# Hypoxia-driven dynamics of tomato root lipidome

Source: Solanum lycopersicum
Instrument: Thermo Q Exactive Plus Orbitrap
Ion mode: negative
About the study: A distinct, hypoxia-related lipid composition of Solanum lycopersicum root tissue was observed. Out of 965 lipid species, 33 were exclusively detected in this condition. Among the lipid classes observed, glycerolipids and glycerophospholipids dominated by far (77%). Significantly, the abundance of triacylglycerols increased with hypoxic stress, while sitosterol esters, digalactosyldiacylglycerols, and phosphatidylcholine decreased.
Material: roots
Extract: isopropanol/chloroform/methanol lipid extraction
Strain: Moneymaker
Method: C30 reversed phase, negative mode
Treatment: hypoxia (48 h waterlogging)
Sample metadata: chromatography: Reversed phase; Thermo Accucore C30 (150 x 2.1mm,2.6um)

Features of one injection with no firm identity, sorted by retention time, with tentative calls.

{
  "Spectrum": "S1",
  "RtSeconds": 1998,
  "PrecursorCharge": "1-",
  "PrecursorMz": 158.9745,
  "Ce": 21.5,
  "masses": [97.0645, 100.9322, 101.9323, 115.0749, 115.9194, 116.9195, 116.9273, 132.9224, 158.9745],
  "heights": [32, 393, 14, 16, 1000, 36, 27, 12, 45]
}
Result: Likely inorganic or metal-containing ion. Estimated probability 0.80.

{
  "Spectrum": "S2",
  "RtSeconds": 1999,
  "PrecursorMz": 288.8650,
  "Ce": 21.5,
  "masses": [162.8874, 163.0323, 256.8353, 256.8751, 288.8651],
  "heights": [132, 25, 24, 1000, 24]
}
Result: Likely inorganic or metal-containing ion. This scan alone may not settle the call. Estimated probability 0.78.

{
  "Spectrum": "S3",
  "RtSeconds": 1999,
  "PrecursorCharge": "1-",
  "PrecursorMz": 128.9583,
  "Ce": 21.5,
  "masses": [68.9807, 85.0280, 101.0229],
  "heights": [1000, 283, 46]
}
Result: Likely inorganic or metal-containing ion. This scan alone may not settle the call. Estimated probability 0.78. The spectrum may be mixed.

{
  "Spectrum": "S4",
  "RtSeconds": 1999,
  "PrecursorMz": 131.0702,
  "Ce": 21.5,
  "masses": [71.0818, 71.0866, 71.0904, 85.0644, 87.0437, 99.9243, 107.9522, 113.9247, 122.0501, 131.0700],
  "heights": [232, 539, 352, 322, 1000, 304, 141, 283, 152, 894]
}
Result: Neutral losses: CH2O2 to 85.0644. The spectrum may be mixed.

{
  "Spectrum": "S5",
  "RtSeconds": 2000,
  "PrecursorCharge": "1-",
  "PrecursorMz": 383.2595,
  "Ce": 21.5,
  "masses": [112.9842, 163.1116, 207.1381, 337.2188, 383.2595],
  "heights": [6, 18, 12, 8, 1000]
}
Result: C25H35O3-; most likely C25H36O3 as [M-H]-. No structure assigned.

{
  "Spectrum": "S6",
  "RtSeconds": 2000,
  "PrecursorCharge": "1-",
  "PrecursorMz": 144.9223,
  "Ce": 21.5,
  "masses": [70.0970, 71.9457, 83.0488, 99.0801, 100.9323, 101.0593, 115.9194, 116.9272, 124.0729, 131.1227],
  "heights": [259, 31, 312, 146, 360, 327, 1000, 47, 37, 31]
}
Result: Likely inorganic or metal-containing ion. Estimated probability 0.80.

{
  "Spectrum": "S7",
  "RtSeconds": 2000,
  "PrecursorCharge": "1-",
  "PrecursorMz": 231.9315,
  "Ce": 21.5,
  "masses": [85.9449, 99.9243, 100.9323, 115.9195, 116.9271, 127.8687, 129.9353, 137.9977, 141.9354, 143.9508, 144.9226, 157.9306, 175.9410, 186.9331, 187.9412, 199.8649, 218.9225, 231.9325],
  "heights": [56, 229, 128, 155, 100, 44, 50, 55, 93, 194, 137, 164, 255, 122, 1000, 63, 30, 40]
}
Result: Likely inorganic or metal-containing ion. Estimated probability 0.80.

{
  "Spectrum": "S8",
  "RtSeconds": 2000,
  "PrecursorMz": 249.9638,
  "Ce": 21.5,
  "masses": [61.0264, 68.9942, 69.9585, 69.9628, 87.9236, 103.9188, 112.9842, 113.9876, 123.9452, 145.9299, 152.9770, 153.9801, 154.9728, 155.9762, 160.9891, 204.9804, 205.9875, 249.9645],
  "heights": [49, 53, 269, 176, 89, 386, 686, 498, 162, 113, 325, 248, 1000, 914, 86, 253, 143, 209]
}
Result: Likely inorganic or metal-containing ion. Estimated probability 0.80. The spectrum may be mixed.

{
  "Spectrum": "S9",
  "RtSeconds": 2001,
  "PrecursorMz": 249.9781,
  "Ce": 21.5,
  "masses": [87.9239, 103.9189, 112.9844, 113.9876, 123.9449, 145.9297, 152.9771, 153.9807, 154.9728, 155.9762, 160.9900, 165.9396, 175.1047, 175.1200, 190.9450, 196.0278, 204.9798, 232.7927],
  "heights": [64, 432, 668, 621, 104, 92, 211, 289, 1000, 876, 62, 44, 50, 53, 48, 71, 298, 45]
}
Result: Likely inorganic or metal-containing ion. Estimated probability 0.80. The spectrum may be mixed.

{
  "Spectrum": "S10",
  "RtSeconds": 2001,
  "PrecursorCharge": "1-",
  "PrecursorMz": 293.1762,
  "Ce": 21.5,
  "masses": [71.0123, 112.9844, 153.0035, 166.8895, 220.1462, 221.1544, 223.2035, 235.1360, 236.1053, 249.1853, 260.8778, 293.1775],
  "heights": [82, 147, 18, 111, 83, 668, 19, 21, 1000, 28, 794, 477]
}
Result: C17H25O4-; most likely C17H26O4 as [M-H]-. No structure assigned. This scan alone may not settle the call. Estimated probability 0.86.

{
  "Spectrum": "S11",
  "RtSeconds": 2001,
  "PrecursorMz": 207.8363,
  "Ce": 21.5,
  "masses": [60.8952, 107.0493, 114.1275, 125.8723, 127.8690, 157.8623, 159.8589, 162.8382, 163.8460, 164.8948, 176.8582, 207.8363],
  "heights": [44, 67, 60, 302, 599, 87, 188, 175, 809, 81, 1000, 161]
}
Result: Likely inorganic or metal-containing ion. Estimated probability 0.80. The spectrum may be mixed.

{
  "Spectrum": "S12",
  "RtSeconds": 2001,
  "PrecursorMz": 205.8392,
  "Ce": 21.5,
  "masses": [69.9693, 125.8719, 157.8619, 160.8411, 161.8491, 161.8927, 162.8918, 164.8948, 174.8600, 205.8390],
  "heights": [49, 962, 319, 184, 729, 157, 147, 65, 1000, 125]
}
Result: Likely inorganic or metal-containing ion. Estimated probability 0.80.

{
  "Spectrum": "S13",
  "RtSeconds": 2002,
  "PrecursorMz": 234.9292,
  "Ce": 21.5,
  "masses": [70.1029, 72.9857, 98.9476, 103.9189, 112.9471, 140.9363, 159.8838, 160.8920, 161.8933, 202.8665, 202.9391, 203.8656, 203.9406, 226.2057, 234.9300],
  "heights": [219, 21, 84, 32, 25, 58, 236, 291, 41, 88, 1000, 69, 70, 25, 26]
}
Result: Likely inorganic or metal-containing ion. Estimated probability 0.80.

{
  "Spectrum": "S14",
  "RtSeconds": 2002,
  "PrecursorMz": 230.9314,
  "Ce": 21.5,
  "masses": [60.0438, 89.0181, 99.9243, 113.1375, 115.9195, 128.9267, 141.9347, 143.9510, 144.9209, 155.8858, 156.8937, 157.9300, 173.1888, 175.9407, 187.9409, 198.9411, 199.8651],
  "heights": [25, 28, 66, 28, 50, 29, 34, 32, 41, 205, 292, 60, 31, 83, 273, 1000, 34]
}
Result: Likely inorganic or metal-containing ion. Estimated probability 0.80.

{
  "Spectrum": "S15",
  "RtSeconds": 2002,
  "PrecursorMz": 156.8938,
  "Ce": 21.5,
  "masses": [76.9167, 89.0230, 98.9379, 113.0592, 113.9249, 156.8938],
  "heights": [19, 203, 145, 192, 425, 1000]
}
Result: Likely inorganic or metal-containing ion. Estimated probability 0.80. The spectrum may be mixed.
